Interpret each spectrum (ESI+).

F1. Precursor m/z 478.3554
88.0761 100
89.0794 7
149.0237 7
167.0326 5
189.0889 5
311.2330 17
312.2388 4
Ion formula probably C28H48NO5+. Retention time: 13.3 min.
Structure candidates for C28H47NO5 [M+H]+, most likely first: CC(CCC(=O)N(CCO)CCO)C1CCC2C3C(=O)CC4CC(O)CCC4(C)C3CCC12C (in silico) (0.10) | other (0.90)
Annotated peaks: 88.0761 C4H10NO+ | 149.0237 C8H5O3+ | 167.0326 C8H7O4+ | 189.0889 C12H13O2+

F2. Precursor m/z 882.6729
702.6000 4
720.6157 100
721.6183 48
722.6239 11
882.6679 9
Ion formula probably C50H92NO11+. This ion alone may not settle the call. Retention time: 13.5 min.
Annotated peaks: 702.6000 C44H80NO5+ | 720.6157 C44H82NO6+ | 882.6679 C50H92NO11+ precursor

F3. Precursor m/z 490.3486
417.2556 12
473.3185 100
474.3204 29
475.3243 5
Formula candidates: C24H48N3O7+, score 0.50. Precursor loses NH3 to 473.3185. Retention time: 13.6 min.

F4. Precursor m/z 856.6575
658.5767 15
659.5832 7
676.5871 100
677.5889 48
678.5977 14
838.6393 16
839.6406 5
Precursor loses H2O to 838.6393, C6H12O6 to 676.5871. Retention time: 13.7 min.

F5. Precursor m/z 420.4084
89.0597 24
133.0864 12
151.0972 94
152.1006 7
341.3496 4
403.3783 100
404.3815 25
C24H54NO4+; most likely C24H50O4 as [M+NH4]+. No structure assigned. This scan alone may not settle the call. Retention time: 13.8 min.
Structure candidates for C24H50O4 [M+NH4]+, most likely first: 2-[2-(2-octadecoxyethoxy)ethoxy]ethanol, CCCCCCCCCCCCCCCCCCOCCOCCOCCO (0.41) | other (0.59)
Annotated peaks: 151.0972 C6H15O4+ | 403.3783 C24H51O4+ (loss of NH3)

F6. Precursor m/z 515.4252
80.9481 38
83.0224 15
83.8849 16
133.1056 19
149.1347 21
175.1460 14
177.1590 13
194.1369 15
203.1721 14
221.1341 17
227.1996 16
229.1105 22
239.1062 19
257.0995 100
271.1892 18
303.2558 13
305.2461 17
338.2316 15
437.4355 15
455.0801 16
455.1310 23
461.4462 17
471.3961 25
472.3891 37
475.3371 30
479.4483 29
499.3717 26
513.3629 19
Precursor loses HCl to 479.4483. Low-mass fragments fit 83.0224 C3H3N2O+. Retention time: 13.8 min.

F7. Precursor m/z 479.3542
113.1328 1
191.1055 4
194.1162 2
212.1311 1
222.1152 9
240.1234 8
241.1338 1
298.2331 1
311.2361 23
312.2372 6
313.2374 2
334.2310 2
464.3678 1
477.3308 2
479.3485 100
Ion formula probably C30H48NaO3+. Retention time: 13.8 min.
Annotated peaks: 113.1328 C8H17+ | 479.3485 C30H48NaO3+ precursor

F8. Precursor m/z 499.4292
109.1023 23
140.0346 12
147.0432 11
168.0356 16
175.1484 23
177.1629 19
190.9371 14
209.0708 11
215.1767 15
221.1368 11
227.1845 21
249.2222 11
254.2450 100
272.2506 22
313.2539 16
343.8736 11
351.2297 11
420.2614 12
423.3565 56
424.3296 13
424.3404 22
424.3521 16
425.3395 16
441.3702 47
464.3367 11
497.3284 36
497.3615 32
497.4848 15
Ion formula probably C32H55N2O2+. This ion alone may not settle the call. Retention time: 13.8 min.
Annotated peaks: 109.1023 C8H13+ | 147.0432 C9H7O2+ | 175.1484 C13H19+ | 177.1629 C13H21+ | 249.2222 C17H29O+ | 254.2450 C16H32NO+ | 313.2539 C22H33O+ | 423.3565 C30H47O+ (loss of C2H8N2O) | 424.3521 C29H46NO+ (loss of C3H9NO) | 425.3395 C29H45O2+ (loss of C3H10N2) | 441.3702 C30H49O2+ (loss of C2H6N2)

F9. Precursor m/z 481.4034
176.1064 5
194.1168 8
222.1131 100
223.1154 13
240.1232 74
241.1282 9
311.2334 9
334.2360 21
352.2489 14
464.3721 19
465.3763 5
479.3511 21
C28H53N2O4+; most likely C28H49NO4 as [M+NH4]+. No structure assigned. Likely class: Fatty Acyls. This scan alone may not settle the call. Retention time: 13.8 min.
Annotated peaks: 176.1064 C11H14NO+ | 194.1168 C11H16NO2+ | 222.1131 C12H16NO3+ | 240.1232 C12H18NO4+ | 311.2334 C17H31N2O3+ | 352.2489 C20H34NO4+ | 464.3721 C28H50NO4+ (loss of NH3)

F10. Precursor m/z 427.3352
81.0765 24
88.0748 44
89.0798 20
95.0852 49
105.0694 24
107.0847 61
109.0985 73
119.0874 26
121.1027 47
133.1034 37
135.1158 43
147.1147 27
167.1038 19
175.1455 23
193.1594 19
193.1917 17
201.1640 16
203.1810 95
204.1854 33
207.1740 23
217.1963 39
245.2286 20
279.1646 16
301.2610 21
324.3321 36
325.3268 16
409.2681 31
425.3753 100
Low-mass fragments fit 88.0748 C4H10NO+. Retention time: 13.9 min.

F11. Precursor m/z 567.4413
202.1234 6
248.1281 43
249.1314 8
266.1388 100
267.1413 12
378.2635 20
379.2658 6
Ion formula probably C32H59N2O6+. This scan alone may not settle the call. Retention time: 13.9 min.
Annotated peaks: 202.1234 C13H16NO+ | 248.1281 C14H18NO3+ | 266.1388 C14H20NO4+ | 378.2635 C22H36NO4+

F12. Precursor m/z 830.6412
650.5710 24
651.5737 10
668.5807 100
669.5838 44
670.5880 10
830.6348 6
Precursor loses C6H10O5 to 668.5807, C6H12O6 to 650.5710. Retention time: 13.9 min.

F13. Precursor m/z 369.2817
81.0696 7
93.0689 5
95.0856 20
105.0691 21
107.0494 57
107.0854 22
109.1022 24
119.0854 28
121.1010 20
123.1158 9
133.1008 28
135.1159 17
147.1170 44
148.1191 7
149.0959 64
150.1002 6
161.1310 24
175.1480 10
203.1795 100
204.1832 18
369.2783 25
Ion formula probably C25H37O2+. Retention time: 13.9 min.
Annotated peaks: 81.0696 C6H9+ | 93.0689 C7H9+ | 95.0856 C7H11+ | 105.0691 C8H9+ | 107.0494 C7H7O+ | 107.0854 C8H11+ | 109.1022 C8H13+ | 119.0854 C9H11+ | 123.1158 C9H15+ | 133.1008 C10H13+ | 135.1159 C10H15+ | 147.1170 C11H15+ | 149.0959 C10H13O+ | 161.1310 C12H17+ | 175.1480 C13H19+ | 203.1795 C15H23+ | 369.2783 C25H37O2+ precursor

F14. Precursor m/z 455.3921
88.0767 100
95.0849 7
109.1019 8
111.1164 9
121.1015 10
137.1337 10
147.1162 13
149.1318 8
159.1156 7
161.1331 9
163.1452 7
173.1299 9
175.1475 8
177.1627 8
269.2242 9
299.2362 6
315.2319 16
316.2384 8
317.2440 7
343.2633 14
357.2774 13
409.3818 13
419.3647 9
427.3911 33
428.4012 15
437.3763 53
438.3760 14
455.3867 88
Ion formula probably C31H51O2+. This scan alone may not settle the call. Retention time: 13.9 min.
Structure candidates for C31H50O2 [M+H]+, most likely first: 32-ketoeburicol, C=C(CCC(C)C1CCC2(C=O)C3=C(CCC12C)C1(C)CCC(O)C(C)(C)C1CC3)C(C)C (0.11) | CC(C)CCCC(C)C1CCC2(C)C3=C(CCC12C)C1(C)CC(=CO)C(=O)C(C)(C)C1CC3 (0.03) | other (0.86)
Annotated peaks: 95.0849 C7H11+ | 109.1019 C8H13+ | 111.1164 C8H15+ | 137.1337 C10H17+ | 147.1162 C11H15+ | 159.1156 C12H15+ | 161.1331 C12H17+ | 175.1475 C13H19+ | 177.1627 C13H21+ | 269.2242 C20H29+ | 299.2362 C21H31O+ | 315.2319 C21H31O2+ | 317.2440 C21H33O2+ | 343.2633 C23H35O2+ | 357.2774 C24H37O2+ (loss of C7H14) | 409.3818 C30H49+ (loss of CH2O2) | 419.3647 C31H47+ (loss of 2 H2O) | 427.3911 C30H51O+ (loss of CO) | 437.3763 C31H49O+ (loss of H2O) | 455.3867 C31H51O2+ precursor

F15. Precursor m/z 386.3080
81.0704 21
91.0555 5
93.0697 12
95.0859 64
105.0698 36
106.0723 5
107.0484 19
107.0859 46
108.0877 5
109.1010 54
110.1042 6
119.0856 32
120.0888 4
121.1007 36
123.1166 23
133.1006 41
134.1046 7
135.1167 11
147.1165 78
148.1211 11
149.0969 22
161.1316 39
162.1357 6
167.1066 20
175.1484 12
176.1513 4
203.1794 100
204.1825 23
C25H40NO2+; most likely C25H36O2 as [M+NH4]+. No structure assigned. Likely class: Prenol lipids. Retention time: 14.0 min.
Annotated peaks: 81.0704 C6H9+ | 91.0555 C7H7+ | 93.0697 C7H9+ | 95.0859 C7H11+ | 105.0698 C8H9+ | 107.0484 C7H7O+ | 107.0859 C8H11+ | 109.1010 C8H13+ | 119.0856 C9H11+ | 123.1166 C9H15+ | 133.1006 C10H13+ | 135.1167 C10H15+ | 147.1165 C11H15+ | 149.0969 C10H13O+ | 161.1316 C12H17+ | 167.1066 C10H15O2+ | 175.1484 C13H19+ | 203.1794 C15H23+

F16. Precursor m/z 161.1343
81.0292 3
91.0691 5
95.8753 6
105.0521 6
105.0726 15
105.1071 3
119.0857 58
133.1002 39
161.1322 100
Formula candidates: C12H17+, score 0.32. Precursor loses C4H8 to 105.0726. Retention time: 14.0 min.

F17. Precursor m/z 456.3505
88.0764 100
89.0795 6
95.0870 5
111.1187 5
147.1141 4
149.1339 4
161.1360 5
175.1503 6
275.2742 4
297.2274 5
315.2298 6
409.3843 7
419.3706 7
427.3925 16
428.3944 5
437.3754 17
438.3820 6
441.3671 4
Formula candidates: C26H50NO3S+, score 0.22. Low-mass fragments fit 88.0764 C4H10NO+. Retention time: 14.0 min.

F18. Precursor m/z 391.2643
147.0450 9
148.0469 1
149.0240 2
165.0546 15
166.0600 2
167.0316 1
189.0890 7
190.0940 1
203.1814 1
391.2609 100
Ion formula probably C25H36NaO2+. This ion alone may not settle the call. Retention time: 14.1 min.

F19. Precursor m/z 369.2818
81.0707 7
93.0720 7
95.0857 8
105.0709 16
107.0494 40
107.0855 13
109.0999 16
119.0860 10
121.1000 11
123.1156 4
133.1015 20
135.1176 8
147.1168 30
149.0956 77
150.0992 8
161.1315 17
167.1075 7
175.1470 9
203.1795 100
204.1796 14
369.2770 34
Ion formula probably C25H37O2+. Retention time: 14.3 min.
Annotated peaks: 81.0707 C6H9+ | 95.0857 C7H11+ | 105.0709 C8H9+ | 107.0494 C7H7O+ | 107.0855 C8H11+ | 109.0999 C8H13+ | 119.0860 C9H11+ | 123.1156 C9H15+ | 133.1015 C10H13+ | 135.1176 C10H15+ | 147.1168 C11H15+ | 149.0956 C10H13O+ | 161.1315 C12H17+ | 167.1075 C10H15O2+ | 175.1470 C13H19+ | 203.1795 C15H23+ | 369.2770 C25H37O2+ precursor

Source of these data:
Source given for the study: eudicotyledons
MS platform: Maxis II q-TOF
Preparation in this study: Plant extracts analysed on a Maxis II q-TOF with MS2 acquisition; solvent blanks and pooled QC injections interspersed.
Material: stem
Title: Various plant parts
